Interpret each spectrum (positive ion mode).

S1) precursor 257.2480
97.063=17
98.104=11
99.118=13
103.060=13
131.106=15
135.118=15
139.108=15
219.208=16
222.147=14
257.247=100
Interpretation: Tentative composition C16H33O2+. It comes off at 6.8 min.

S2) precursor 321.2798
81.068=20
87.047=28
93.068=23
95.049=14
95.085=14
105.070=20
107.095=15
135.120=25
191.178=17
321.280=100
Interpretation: Tentative composition C21H37O2+. It comes off at 5.8 min.

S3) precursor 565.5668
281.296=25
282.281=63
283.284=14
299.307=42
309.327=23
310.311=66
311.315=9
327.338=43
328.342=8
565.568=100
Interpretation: Likely N-[2-(hexadecanoylamino)ethyl]octadecanamide, CCCCCCCCCCCCCCCCCC(=O)NCCNC(=O)CCCCCCCCCCCCCCC or a close isomer (C36H72N2O2, [M+H]+). Class: Fatty Acyls. It comes off at 9.5 min.
Ranked candidates for C36H72N2O2 [M+H]+: N-[2-(hexadecanoylamino)ethyl]octadecanamide, CCCCCCCCCCCCCCCCCC(=O)NCCNC(=O)CCCCCCCCCCCCCCC, p=73% | something else, p=27%
Assigned peaks: 281.296 C18H37N2+ | 282.281 C18H36NO+ | 299.307 C18H39N2O+ | 309.327 C20H41N2+ | 310.311 C20H40NO+ | 327.338 C20H43N2O+ | 565.568 C36H73N2O2+ precursor

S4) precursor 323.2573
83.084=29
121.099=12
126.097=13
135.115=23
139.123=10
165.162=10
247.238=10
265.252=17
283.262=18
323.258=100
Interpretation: Tentative composition C20H35O3+. It comes off at 5.4 min.

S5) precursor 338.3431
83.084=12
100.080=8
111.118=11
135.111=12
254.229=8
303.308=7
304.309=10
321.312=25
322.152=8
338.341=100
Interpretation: Tentative composition C22H44NO+. A better scan would help confirm this. It comes off at 7.8 min.

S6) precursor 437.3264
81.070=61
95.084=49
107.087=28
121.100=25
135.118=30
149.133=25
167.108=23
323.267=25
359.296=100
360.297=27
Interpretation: Tentative composition C26H45O5+. A better scan would help confirm this. It comes off at 5.2 min.

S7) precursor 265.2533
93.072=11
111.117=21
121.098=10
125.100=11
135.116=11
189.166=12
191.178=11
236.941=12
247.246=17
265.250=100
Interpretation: Composition C18H33O+; not identified further. May be an in-source fragment. It comes off at 5.4 min.

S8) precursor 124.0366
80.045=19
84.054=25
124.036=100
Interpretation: Tentative composition C4H7NNaO2+. A better scan would help confirm this. It comes off at 7.9 min.

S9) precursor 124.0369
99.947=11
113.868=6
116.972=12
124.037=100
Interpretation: Tentative composition C4H7NNaO2+. A better scan would help confirm this. It comes off at 6.5 min.

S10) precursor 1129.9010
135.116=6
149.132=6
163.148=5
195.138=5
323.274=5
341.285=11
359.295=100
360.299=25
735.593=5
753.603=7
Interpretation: By mass alone: 163.148 C12H19+, 149.132 C11H17+, 135.116 C10H15+. It comes off at 5.2 min.

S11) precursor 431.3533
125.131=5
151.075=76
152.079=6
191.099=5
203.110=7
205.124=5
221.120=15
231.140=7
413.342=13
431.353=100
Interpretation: Tentative composition C28H47O3+. A better scan would help confirm this. It comes off at 5.8 min.
Assigned peaks: 151.075 C9H11O2+ | 413.342 C28H45O2+ (loss of H2O) | 431.353 C28H47O3+ precursor

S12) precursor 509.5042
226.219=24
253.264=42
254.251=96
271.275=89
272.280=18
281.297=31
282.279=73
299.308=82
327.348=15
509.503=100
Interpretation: Composition C32H65N2O2+; not identified further. A better scan would help confirm this. It comes off at 9.3 min.

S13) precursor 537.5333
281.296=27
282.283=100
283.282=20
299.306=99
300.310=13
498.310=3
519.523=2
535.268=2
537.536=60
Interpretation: Composition C34H69N2O2+; not identified further. A better scan would help confirm this. It comes off at 7.5 min.

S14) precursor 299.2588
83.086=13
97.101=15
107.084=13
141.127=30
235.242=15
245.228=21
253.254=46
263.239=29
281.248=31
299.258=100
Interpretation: Ion C18H35O3+, likely [M+H]+ of C18H34O3; structure open. It comes off at 5.6 min.
Ranked candidates for C18H34O3 [M+H]+: 10-Oxooctadecanoic acid, CCCCCCCCC(=O)CCCCCCCCC(=O)O, p=26% | FA 18:1+1O, CCCCCCCCC1OC1CCCCCCCC(=O)O, p=5% | something else, p=69%
Assigned peaks: 83.086 C6H11+ | 97.101 C7H13+ | 141.127 C9H17O+ | 235.242 C17H31+ (loss of CH2O2 + H2O) | 253.254 C17H33O+ (loss of CH2O2) | 281.248 C18H33O2+ (loss of H2O) | 299.258 C18H35O3+ precursor

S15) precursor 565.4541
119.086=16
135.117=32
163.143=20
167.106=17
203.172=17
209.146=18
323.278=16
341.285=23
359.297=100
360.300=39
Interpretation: By mass alone: 163.143 C7H19N2O2+, 135.117 C10H15+, 119.086 C9H11+. It comes off at 5.2 min.
